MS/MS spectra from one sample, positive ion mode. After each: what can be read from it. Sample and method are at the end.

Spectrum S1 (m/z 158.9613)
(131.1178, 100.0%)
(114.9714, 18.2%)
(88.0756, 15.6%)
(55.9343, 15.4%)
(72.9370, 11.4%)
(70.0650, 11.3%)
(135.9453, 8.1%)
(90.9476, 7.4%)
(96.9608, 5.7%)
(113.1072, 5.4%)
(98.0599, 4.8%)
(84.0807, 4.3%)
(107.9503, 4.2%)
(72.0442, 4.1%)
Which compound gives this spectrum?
Reads as iron adduct ion (FeC3H5NO3+). The spectrum may be mixed. RT 1.2 min. Energy setting: 35.

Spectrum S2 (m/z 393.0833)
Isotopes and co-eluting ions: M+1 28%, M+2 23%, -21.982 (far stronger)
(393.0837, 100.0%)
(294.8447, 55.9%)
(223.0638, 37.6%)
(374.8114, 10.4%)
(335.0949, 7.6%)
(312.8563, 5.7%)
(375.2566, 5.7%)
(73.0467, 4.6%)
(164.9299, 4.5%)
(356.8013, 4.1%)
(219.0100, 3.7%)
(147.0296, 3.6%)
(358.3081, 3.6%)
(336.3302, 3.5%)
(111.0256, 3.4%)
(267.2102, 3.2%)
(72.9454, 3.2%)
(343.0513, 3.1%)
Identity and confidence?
Reads as siloxane background ion. RT 1.2 min. Energy setting: 35.

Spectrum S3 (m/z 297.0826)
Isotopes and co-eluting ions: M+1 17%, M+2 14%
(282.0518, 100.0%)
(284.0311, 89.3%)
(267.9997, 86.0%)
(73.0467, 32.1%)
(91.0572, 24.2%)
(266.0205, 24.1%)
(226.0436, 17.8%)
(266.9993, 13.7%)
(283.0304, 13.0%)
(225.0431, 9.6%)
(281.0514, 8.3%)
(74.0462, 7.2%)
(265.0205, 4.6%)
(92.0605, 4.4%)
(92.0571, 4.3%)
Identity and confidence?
Reads as metal adduct ion. RT 1.2 min. Energy setting: 35.

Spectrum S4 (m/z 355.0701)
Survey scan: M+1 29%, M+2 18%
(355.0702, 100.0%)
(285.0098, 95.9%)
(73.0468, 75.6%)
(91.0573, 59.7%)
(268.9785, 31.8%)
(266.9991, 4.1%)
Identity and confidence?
Reads as siloxane background ion. RT 1.2 min. Energy setting: 35.

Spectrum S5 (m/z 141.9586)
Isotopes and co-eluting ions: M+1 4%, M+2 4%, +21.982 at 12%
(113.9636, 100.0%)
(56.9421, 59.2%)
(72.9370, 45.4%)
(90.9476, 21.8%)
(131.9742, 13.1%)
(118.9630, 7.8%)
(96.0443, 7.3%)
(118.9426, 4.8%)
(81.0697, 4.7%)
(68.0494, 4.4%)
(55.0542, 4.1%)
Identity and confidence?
Reads as iron adduct ion (FeC3H4NO2+). RT 1.2 min. Energy setting: 35.

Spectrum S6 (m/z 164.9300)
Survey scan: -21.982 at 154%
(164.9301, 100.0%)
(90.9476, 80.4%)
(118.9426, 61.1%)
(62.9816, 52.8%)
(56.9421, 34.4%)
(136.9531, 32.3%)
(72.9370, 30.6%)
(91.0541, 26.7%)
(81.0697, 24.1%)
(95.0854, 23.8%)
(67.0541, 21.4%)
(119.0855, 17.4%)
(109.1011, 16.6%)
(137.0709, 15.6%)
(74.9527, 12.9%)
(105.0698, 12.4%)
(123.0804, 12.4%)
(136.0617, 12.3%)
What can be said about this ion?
Unassigned. RT 1.2 min. Energy setting: 35.

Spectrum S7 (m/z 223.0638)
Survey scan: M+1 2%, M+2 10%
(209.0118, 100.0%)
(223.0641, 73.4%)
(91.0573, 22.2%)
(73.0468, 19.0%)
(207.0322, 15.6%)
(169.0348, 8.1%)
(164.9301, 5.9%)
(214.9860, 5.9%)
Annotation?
Reads as metal adduct ion. RT 1.2 min. Energy setting: 35.

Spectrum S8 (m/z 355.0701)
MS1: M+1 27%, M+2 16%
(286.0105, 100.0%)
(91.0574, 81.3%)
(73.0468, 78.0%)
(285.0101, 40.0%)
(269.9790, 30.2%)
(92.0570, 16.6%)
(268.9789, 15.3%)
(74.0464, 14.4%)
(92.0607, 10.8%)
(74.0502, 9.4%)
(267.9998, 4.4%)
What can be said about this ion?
Reads as siloxane background ion. A better scan would help confirm this. RT 1.2 min. Energy setting: 35.

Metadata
Source: Homo sapiens
Instrument: Thermo Orbitrap Fusion Lumos Tribrid
Material: pre-infusion CD19 CAR-T cells
Method: reversed-phase positive mode
Clinical group: leukemia
Sample: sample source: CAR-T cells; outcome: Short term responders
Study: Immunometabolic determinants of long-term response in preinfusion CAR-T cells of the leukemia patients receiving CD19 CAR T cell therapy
